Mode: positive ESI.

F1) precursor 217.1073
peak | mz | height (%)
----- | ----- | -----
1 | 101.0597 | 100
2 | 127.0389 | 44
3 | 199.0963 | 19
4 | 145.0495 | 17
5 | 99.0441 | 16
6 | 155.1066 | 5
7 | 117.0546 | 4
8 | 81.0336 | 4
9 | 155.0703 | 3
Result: Best ion formula, uncertain: C10H17O5+. Confidence 0.51. Observed at 327 s.
Assigned peaks: 99.0441 C5H7O2+ | 101.0597 C5H9O2+ | 117.0546 C5H9O3+ | 127.0389 C6H7O3+ (C4H10O2 lost) | 145.0495 C6H9O4+ (C4H8O lost) | 155.1066 C9H15O2+ (CH2O3 lost) | 199.0963 C10H15O4+ (H2O lost)

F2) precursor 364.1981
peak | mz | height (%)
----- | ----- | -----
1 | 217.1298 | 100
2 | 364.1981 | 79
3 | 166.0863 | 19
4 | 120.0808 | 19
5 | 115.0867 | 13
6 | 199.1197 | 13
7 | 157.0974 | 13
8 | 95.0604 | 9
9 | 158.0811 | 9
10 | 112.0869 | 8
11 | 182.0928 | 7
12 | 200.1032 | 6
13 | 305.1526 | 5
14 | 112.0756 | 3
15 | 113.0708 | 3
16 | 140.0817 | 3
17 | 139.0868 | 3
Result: Tentatively CC(=O)NC(CCCN=C(N)N)C(=O)NC(Cc1ccccc1)C(=O)O or a related isomer (C17H25N5O4, [M+H]+). Confidence 0.52. Observed at 333 s.
Assigned peaks: 95.0604 C5H7N2+ | 112.0869 C5H10N3+ | 115.0867 C5H11N2O+ | 120.0808 C8H10N+ | 157.0974 C7H13N2O2+ | 158.0811 C7H12NO3+ | 166.0863 C9H12NO2+ | 182.0928 C8H12N3O2+ | 199.1197 C8H15N4O2+ | 200.1032 C8H14N3O3+ | 217.1298 C8H17N4O3+ | 364.1981 C17H26N5O4+ (precursor)
Chance of each structure for C17H25N5O4 [M+H]+: CC(=O)NC(CCCN=C(N)N)C(=O)NC(Cc1ccccc1)C(=O)O 0.41 | none of these 0.59

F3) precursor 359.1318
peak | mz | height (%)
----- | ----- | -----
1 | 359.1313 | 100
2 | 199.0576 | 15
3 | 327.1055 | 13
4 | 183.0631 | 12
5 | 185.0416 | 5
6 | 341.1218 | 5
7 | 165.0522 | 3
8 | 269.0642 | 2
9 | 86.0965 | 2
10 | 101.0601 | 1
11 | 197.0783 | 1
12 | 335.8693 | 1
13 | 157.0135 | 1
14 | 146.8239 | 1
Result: Mass differences fit H2O to 341.1218, CH4O to 327.1055. By mass alone: 157.0135 C6H5O5+, 101.0601 C5H9O2+, 86.0965 C5H12N+. No formula scored well. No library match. Observed at 318 s.

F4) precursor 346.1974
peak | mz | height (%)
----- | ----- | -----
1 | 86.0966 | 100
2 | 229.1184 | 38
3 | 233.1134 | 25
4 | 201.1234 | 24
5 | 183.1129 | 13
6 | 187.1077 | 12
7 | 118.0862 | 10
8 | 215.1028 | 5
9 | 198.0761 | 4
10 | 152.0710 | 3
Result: Tentatively Leu-Asp-Val, CC(C)CC(N)C(=O)NC(CC(=O)O)C(=O)NC(C(=O)O)C(C)C or a related isomer (C15H27N3O6, [M+H]+). Confidence 0.51. Observed at 329 s.
Assigned peaks: 86.0966 C5H12N+ | 118.0862 C5H12NO2+ | 183.1129 C9H15N2O2+ | 187.1077 C8H15N2O3+ | 198.0761 C9H12NO4+ | 201.1234 C9H17N2O3+ | 215.1028 C9H15N2O4+ | 229.1184 C10H17N2O4+ | 233.1134 C9H17N2O5+
Chance of each structure for C15H27N3O6 [M+H]+: Leu-Asp-Val, CC(C)CC(N)C(=O)NC(CC(=O)O)C(=O)NC(C(=O)O)C(C)C 0.22 | Ile-Asp-Val, CCC(C)C(N)C(=O)NC(CC(=O)O)C(=O)NC(C(=O)O)C(C)C 0.04 | none of these 0.74

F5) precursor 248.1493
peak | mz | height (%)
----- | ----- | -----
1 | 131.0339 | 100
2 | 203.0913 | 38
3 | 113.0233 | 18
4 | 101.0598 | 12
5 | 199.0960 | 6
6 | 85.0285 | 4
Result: Ion C11H22NO5+, likely [M+NH4]+ of C11H18O5; structure open. Confidence 0.87. Observed at 327 s.
Assigned peaks: 101.0598 C5H9O2+ | 113.0233 C5H5O3+ | 131.0339 C5H7O4+ | 199.0960 C10H15O4+ (CH7NO lost) | 203.0913 C9H15O5+ (C2H7N lost)

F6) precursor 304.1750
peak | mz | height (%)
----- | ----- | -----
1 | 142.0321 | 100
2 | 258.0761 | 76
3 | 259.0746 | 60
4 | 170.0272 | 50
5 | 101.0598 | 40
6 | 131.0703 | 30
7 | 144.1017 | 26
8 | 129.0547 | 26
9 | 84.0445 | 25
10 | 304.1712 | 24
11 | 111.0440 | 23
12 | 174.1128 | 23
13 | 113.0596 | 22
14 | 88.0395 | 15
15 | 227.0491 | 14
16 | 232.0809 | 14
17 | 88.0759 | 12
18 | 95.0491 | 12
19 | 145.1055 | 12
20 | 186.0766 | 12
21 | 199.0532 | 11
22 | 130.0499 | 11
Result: Best ion formula, uncertain: C14H26NO6+. The call may need more than this one scan. Observed at 325 s.

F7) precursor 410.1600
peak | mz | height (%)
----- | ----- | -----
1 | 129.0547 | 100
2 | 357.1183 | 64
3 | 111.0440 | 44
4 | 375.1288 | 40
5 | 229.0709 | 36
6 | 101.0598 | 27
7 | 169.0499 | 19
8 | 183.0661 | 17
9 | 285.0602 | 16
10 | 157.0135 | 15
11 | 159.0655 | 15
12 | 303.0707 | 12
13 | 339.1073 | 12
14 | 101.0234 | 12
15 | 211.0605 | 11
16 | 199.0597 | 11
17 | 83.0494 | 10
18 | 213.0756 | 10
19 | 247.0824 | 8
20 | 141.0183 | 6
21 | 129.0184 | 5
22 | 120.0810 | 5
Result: By mass alone: 157.0135 C6H5O5+, 129.0547 C6H9O3+, 120.0810 C8H10N+, 101.0598 C5H9O2+, 101.0234 C4H5O3+, 83.0494 C5H7O+. No formula scored well. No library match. Observed at 329 s.

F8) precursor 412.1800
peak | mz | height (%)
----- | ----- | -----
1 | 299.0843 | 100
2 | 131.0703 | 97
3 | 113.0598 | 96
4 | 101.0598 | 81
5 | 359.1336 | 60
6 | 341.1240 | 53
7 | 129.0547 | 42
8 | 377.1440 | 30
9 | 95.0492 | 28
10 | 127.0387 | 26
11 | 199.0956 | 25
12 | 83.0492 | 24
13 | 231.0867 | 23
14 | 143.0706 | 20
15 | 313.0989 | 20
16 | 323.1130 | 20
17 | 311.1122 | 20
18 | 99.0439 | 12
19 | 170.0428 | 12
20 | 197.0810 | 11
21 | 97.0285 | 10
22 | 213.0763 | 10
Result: Best ion formula, uncertain: C16H30NO11+. Confidence 0.65. Observed at 331 s.
Assigned peaks: 83.0492 C5H7O+ | 95.0492 C6H7O+ | 97.0285 C5H5O2+ | 99.0439 C5H7O2+ | 101.0598 C5H9O2+ | 113.0598 C6H9O2+ | 127.0387 C6H7O3+ | 129.0547 C6H9O3+ | 131.0703 C6H11O3+ | 143.0706 C7H11O3+ | 197.0810 C10H13O4+ | 199.0956 C10H15O4+ | 213.0763 C10H13O5+ | 231.0867 C10H15O6+ | 311.1122 C15H19O7+ | 323.1130 C16H19O7+ (H11NO4 lost) | 341.1240 C16H21O8+ (H9NO3 lost) | 359.1336 C16H23O9+ (2 H2O + NH3 lost) | 377.1440 C16H25O10+ (H2O + NH3 lost)

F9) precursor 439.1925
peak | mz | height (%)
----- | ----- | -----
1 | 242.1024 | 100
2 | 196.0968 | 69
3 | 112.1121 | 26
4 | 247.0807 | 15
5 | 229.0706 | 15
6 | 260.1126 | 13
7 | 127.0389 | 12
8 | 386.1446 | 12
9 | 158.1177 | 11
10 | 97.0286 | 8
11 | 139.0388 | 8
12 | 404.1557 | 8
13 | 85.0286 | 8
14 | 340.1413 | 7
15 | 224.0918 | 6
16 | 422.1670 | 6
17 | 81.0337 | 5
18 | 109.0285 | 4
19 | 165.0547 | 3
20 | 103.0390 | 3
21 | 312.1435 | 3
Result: Best ion formula, uncertain: C17H31N2O11+. This ion alone may not settle the call. Confidence 0.87. Observed at 317 s.
Assigned peaks: 81.0337 C5H5O+ | 85.0286 C4H5O2+ | 97.0286 C5H5O2+ | 109.0285 C6H5O2+ | 112.1121 C7H14N+ | 127.0389 C6H7O3+ | 139.0388 C7H7O3+ | 158.1177 C8H16NO2+ | 196.0968 C10H14NO3+ | 224.0918 C11H14NO4+ | 229.0706 C10H13O6+ | 242.1024 C11H16NO5+ | 247.0807 C10H15O7+ | 260.1126 C11H18NO6+ | 386.1446 C17H24NO9+ (2 H2O + NH3 lost) | 404.1557 C17H26NO10+ (H2O + NH3 lost) | 422.1670 C17H28NO11+ (NH3 lost)

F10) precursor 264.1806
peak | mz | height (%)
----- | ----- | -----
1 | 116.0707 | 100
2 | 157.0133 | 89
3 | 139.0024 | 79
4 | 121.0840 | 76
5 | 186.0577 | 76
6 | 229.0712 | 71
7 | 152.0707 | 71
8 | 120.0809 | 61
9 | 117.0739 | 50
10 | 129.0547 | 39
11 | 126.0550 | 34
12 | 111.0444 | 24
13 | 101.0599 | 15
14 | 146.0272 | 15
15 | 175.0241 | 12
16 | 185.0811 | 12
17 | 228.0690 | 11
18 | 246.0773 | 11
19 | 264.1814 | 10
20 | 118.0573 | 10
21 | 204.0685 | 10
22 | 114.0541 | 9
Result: Best ion formula, uncertain: C12H26NO5+. A better scan would help confirm this. Much of the strong signal is not assigned to this ion. Observed at 326 s.

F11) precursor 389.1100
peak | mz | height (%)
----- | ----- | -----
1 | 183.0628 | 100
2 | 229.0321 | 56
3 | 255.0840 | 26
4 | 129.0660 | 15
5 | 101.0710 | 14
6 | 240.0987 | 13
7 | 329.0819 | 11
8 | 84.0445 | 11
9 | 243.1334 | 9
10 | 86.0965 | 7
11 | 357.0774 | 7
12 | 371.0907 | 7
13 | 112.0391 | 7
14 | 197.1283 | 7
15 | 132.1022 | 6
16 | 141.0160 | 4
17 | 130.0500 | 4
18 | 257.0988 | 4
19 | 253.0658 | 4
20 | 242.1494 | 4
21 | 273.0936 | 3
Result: By mass alone: 132.1022 C6H14NO2+, 129.0660 C5H9N2O2+, 112.0391 C5H6NO2+, 101.0710 C4H9N2O+, 86.0965 C5H12N+, 84.0445 C4H6NO+. No formula scored well. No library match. Observed at 321 s.

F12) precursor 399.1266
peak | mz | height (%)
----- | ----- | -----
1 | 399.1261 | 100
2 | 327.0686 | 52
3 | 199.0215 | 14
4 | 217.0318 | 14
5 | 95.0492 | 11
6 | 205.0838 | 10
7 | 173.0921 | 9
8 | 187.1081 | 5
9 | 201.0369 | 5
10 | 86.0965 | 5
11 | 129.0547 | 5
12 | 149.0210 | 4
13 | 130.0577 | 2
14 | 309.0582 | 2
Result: Ion C16H24NaO10+, likely [M+Na]+ of C16H24O10; structure open. Confidence 0.75. Observed at 331 s.
Assigned peaks: 95.0492 C6H7O+ | 129.0547 C6H9O3+ | 149.0210 C6H6NaO3+ | 199.0215 C6H8NaO6+ | 201.0369 C6H10NaO6+ | 205.0838 C10H14NaO3+ | 217.0318 C6H10NaO7+ | 327.0686 C12H16NaO9+ (C4H8O lost) | 399.1261 C16H24NaO10+ (precursor)

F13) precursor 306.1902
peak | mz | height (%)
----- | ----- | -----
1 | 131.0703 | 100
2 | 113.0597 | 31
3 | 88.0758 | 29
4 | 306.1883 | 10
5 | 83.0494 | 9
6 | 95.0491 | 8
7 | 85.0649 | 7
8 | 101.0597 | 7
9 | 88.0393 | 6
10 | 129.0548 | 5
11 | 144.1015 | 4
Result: Ion C14H28NO6+, likely [M+H]+ of C14H27NO6; structure open. A better scan would help confirm this. Confidence 0.72. Observed at 330 s.
Assigned peaks: 83.0494 C5H7O+ | 85.0649 C5H9O+ | 88.0393 C3H6NO2+ | 88.0758 C4H10NO+ | 95.0491 C6H7O+ | 101.0597 C5H9O2+ | 113.0597 C6H9O2+ | 129.0548 C6H9O3+ | 131.0703 C6H11O3+ | 144.1015 C7H14NO2+ | 306.1883 C14H28NO6+ (precursor)

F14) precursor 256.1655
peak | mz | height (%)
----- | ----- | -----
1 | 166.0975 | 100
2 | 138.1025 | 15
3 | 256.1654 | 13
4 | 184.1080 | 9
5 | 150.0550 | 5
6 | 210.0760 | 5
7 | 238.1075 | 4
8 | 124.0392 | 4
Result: Best ion formula, uncertain: C12H22N3O3+. Confidence 0.51. Observed at 318 s.
Assigned peaks: 138.1025 C7H12N3+ | 166.0975 C8H12N3O+ (C4H10O2 lost) | 184.1080 C8H14N3O2+ (C4H8O lost) | 256.1654 C12H22N3O3+ (precursor)

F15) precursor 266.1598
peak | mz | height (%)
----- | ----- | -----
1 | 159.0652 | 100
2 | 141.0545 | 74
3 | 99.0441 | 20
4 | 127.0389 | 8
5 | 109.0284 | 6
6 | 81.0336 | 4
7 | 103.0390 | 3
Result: Ion C11H24NO6+, likely [M+NH4]+ of C11H20O6; structure open. Much of the strong signal is not assigned to this ion. Observed at 332 s.

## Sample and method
Source: Serratia plymuthica
MS platform: Q-Exactive
Study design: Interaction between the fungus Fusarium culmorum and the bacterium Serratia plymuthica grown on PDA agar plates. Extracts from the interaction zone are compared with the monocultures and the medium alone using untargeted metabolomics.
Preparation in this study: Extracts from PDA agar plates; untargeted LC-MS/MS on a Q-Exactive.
Treatment: monoculture
Medium: PDA agar
Project: Fusarium - Serratia Interaction
